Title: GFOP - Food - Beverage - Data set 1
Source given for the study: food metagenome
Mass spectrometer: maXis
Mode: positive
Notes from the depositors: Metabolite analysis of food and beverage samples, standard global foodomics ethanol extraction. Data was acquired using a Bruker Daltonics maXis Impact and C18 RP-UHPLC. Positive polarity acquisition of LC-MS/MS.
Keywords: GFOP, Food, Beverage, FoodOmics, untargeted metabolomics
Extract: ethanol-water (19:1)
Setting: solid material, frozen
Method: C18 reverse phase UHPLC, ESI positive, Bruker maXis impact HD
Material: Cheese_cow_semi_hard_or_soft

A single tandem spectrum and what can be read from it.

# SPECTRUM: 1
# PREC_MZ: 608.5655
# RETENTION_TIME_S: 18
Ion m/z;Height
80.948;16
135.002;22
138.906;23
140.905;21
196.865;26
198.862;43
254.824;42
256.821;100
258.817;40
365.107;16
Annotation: Likely inorganic or metal-containing ion.
